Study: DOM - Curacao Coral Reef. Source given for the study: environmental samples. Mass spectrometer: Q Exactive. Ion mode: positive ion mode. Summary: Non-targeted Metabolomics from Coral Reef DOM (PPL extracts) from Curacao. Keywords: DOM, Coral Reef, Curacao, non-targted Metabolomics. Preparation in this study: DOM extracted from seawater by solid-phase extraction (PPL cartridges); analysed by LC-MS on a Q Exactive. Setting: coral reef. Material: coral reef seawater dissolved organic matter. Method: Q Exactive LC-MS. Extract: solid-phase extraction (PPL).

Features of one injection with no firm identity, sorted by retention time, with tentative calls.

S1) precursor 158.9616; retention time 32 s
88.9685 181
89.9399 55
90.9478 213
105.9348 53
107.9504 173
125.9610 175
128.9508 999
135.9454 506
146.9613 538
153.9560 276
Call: Likely inorganic or metal-containing ion. Estimated probability 0.80.

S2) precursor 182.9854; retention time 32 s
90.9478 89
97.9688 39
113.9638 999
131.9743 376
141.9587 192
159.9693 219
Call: Likely inorganic or metal-containing ion. Estimated probability 0.80.

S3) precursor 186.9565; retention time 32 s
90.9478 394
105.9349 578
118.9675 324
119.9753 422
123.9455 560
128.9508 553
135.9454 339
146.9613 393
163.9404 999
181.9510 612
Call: Likely inorganic or metal-containing ion. Estimated probability 0.80.

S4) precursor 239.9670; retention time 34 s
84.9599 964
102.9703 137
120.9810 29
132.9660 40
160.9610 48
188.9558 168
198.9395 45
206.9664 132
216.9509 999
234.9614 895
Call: Likely inorganic or metal-containing ion. Estimated probability 0.80.

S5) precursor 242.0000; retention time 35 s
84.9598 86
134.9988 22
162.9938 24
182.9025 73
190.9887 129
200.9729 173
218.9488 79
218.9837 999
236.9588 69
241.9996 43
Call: Likely inorganic or metal-containing ion. Estimated probability 0.80.

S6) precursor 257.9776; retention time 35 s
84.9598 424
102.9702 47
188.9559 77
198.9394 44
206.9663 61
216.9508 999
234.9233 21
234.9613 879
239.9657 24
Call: Likely inorganic or metal-containing ion. Estimated probability 0.80.

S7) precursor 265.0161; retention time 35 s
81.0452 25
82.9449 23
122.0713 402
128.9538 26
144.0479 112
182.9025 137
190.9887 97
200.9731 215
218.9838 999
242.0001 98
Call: Likely metal adduct ion. Estimated probability 0.66.

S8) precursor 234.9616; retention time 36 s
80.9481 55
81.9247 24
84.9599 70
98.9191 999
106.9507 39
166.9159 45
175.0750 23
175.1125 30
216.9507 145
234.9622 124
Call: Likely inorganic or metal-containing ion. Estimated probability 0.80.

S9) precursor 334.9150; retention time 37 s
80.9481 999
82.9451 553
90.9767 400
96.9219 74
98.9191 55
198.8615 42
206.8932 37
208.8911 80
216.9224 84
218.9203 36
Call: Likely inorganic or metal-containing ion. Estimated probability 0.80.

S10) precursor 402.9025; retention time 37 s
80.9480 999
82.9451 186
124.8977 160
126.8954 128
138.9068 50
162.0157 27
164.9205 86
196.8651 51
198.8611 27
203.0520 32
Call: Likely inorganic or metal-containing ion. Estimated probability 0.80.

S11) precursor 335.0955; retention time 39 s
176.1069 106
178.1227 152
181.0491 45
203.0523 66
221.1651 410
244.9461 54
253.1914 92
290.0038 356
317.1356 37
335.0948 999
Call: Reads as calcium adduct ion (CaC11H23N2O5S+). Estimated probability 0.56.

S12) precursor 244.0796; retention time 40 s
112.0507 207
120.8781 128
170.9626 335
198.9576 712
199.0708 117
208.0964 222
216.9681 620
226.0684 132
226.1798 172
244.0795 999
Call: Ion formula probably C8H15NNaO6+. This scan alone may not settle the call.

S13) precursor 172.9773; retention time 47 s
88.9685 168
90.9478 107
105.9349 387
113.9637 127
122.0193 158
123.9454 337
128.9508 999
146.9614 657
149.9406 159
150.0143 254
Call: Likely inorganic or metal-containing ion. Estimated probability 0.80.

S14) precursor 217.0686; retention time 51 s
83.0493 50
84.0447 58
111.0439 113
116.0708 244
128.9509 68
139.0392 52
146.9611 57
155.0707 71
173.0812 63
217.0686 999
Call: Ion formula probably C7H14NaO6+. This scan alone may not settle the call.

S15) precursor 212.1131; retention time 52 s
85.0286 999 C4H5O2+
91.0390 91 C3H7O3+
97.0285 120 C5H5O2+
99.0440 110 C5H7O2+
120.0476 161
127.0391 619 C6H7O3+
145.0496 717 C6H9O4+
163.0602 403 C6H11O5+
176.0559 389
194.0664 616
Call: Tentatively Methyl beta-galactoside, COC1OC(CO)C(O)C(O)C1O or a related isomer (C7H14O6, [M+NH4]+). Estimated probability 0.68.
Chance of each structure for C7H14O6 [M+NH4]+: Methyl beta-galactoside, COC1OC(CO)C(O)C(O)C1O: 0.68 | Methyl alpha-glucofuranoside, COC1OC(C(O)CO)C(O)C1O: 0.05 | methyl alpha-fructofuranoside, COC1(CO)OC(CO)C(O)C1O: 0.04 | 2-(hydroxymethyl)-5-methoxyoxane-3,4,5-triol, COC1(O)COC(CO)C(O)C1O: 0.03 | something else: 0.20

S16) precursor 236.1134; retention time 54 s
84.0445 181 C4H6NO+
96.0444 69 C5H6NO+
97.0285 53 C5H5O2+
98.0600 95 C5H8NO+
126.0550 559 C6H8NO2+
138.0550 999 C7H8NO2+
144.0656 316 C6H10NO3+
168.0657 255 C8H10NO3+
186.0762 233 C8H12NO4+
204.0868 178 C8H14NO5+
Call: Likely Methyl 2-acetamido-2-deoxy-glucopyranoside, COC1OC(CO)C(O)C(O)C1NC(C)=O or a close isomer (C9H17NO6, [M+H]+). Class: Organooxygen compounds. Estimated probability 0.78.

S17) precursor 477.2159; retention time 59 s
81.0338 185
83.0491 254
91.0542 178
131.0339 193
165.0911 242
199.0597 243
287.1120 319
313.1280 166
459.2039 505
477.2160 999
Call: Mass differences fit H2O to 459.2039. Low-mass fragments fit 165.0911 C10H13O2+, 131.0339 C5H7O4+, 91.0542 C7H7+, 83.0491 C5H7O+, 81.0338 C5H5O+. Candidate ion formulas, none certain: C22H37O9S+ (100% of fragment height). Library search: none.

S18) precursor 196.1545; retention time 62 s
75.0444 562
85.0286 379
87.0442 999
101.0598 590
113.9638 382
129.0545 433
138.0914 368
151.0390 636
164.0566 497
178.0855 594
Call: Ion formula probably C8H22NO4+. This scan alone may not settle the call.

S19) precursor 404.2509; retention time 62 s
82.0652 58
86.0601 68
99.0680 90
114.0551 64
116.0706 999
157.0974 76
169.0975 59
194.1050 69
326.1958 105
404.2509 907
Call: Candidate ion formulas, none certain: C17H34N5O6+ (96% of fragment height). Top candidate: [M+H]+ of C17H33N5O6. Assuming C17H34N5O6+: fragment formulas: 169.0975 C8H13N2O2+, 157.0974 C7H13N2O2+, 116.0706 C5H10NO2+, 114.0551 C5H8NO2+, 86.0601 C4H8NO+, 82.0652 C5H8N+. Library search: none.

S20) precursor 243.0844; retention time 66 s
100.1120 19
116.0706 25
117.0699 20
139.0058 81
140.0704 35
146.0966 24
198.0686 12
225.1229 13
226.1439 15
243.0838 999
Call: Low-mass fragments fit 140.0704 C7H10NO2+, 117.0699 C9H9+. Formula: undetermined. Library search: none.

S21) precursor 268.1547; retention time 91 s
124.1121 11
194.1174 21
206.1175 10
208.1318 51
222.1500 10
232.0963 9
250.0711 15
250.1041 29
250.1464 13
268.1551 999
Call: Ion formula probably C14H22NO4+.

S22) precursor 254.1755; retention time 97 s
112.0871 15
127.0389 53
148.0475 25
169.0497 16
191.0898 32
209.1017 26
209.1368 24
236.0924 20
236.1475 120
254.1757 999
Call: Ion formula probably C14H24NO3+. This scan alone may not settle the call.

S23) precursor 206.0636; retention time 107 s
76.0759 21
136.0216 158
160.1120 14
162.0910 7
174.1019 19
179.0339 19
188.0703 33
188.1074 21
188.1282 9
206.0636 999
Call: Low-mass fragments fit 76.0759 C3H10NO+. Candidate ion formulas, none certain: C11H12NOS+ (31% of fragment height). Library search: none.

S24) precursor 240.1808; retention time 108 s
89.0598 506 C4H9O2+
107.0704 56 C4H11O3+ from *OCCOCCO
133.0860 312
151.0967 59 C6H15O4+ from *OCCOCCOCCO
177.1122 65 C8H17O4+
195.1228 999 C8H19O5+
Call: [M+NH4]+ of C10H22O5, probably 3,6,9,12-Tetraoxatetradecan-1-ol, CCOCCOCCOCCOCCO. Estimated probability 0.73.
Chance of each structure for C10H22O5 [M+NH4]+: 3,6,9,12-Tetraoxatetradecan-1-ol, CCOCCOCCOCCOCCO: 0.73 | something else: 0.27

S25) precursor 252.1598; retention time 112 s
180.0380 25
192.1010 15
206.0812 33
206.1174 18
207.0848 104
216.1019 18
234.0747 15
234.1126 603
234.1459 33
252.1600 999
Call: The ion is C14H22NO3+. This ion alone may not settle the call.

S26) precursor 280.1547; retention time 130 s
147.0913 19
165.1025 32
218.1177 17 C13H16NO2+
220.1329 42 C13H18NO2+
234.1106 20
234.1492 26 C14H20NO2+
244.0967 16
262.1075 91
262.1446 53 C15H20NO3+
280.1551 999 precursor
Call: Ion formula probably C15H22NO4+. Estimated probability 0.80.

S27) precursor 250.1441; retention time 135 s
160.1121 14 C11H14N+
176.1066 18 C11H14NO+
190.1227 24 C12H16NO+
193.1058 21
204.1019 21 C12H14NO2+
204.1381 50 C13H18NO+
206.1177 13 C12H16NO2+
232.0968 112
232.1328 42 C14H18NO2+
250.1441 999 precursor
Call: The ion is C14H20NO3+. Estimated probability 1.00.

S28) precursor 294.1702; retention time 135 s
101.0597 16 C5H9O2+
208.1336 11 C12H18NO2+
220.1331 15 C13H18NO2+
248.1290 12 C14H18NO3+
258.1136 10
276.0889 15
276.1202 25
276.1633 22
277.1190 15
294.1703 999 precursor
Call: Ion formula probably C16H24NO4+. Estimated probability 0.66.

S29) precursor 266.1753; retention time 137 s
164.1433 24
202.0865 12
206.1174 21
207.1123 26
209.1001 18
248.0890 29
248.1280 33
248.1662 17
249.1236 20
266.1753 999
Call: Ion formula probably C15H24NO3+.

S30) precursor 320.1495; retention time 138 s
104.0261 61 C7H4O+•
164.1438 52 C11H18N+
230.1541 155 C15H20NO+
238.1225 64 C16H16NO+
256.1339 36 C16H18NO2+
258.1488 96 C16H20NO2+
274.1196 38 C16H18O4+•
284.1284 73 C17H18NO3+
302.1404 232
320.1499 999 precursor
Call: Likely formula C17H21NO5 ([M+H]+, ion C17H22NO5+). Estimated probability 0.95.
